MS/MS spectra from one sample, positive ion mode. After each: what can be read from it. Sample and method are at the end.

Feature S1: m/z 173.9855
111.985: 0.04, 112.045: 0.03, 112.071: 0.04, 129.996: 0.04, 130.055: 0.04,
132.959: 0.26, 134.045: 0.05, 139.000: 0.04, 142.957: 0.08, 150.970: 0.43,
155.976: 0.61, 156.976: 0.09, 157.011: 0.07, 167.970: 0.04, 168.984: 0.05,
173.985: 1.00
Likely inorganic or metal-containing ion. Retention 0.4 min.

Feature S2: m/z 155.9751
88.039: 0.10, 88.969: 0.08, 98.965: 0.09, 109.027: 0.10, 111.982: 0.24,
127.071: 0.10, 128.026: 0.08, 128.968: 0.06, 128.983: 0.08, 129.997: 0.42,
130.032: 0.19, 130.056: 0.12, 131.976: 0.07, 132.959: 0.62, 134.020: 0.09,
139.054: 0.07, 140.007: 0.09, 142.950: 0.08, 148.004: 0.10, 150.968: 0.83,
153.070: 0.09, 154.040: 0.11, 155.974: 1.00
Likely inorganic or metal-containing ion. Retention 0.5 min.

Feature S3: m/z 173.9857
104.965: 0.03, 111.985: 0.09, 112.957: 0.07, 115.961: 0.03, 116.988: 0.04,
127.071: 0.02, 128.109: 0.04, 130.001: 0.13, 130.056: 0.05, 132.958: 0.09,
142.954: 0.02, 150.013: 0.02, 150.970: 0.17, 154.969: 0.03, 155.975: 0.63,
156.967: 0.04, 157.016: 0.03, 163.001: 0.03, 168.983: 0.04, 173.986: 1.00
Likely inorganic or metal-containing ion. Retention 0.5 min.

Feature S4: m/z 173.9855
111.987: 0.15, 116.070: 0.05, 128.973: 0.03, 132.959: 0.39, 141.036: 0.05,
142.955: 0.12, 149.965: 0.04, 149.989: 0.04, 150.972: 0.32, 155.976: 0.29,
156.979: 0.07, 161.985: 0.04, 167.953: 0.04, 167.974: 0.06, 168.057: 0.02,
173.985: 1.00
Likely inorganic or metal-containing ion. Retention 0.5 min.

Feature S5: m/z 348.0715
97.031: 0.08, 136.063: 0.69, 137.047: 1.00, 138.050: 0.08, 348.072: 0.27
[M+H]+ of C10H14N5O7P, probably adenosine 5'-monophosphate, Nc1ncnc2c1ncn2C1OC(COP(=O)(O)O)C(O)C1O. Class: Purine nucleotides. Retention 0.4 min.
Structure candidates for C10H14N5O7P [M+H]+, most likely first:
0.70 adenosine 5'-monophosphate, Nc1ncnc2c1ncn2C1OC(COP(=O)(O)O)C(O)C1O
0.04 2'-Adenylic acid, Nc1ncnc2c1ncn2C1OC(CO)C(O)C1OP(=O)(O)O
0.03 3'-AMP, Nc1ncnc2c1ncn2C1OC(CO)C(OP(=O)(O)O)C1O
0.23 other

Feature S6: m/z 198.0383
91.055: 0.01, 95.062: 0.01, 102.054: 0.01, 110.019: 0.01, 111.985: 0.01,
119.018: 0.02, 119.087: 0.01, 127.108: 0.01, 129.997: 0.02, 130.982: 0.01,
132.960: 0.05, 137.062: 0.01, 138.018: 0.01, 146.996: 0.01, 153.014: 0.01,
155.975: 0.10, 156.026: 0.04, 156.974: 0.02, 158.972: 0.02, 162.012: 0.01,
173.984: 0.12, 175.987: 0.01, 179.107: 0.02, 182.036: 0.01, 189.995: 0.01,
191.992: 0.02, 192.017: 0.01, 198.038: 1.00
Likely inorganic or metal-containing ion. This scan alone may not settle the call. Retention 0.4 min.

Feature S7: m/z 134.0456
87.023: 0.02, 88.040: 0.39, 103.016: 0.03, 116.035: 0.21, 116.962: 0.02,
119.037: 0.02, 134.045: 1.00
Tentative composition C4H8NO4+. This scan alone may not settle the call. Retention 0.4 min.

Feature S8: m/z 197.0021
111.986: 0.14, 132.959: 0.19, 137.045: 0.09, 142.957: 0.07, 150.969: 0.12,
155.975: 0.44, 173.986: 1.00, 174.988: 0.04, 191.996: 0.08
Likely inorganic or metal-containing ion. Retention 0.5 min.

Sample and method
MS platform: maXis
Sample metadata: run type: pooled QC
Study: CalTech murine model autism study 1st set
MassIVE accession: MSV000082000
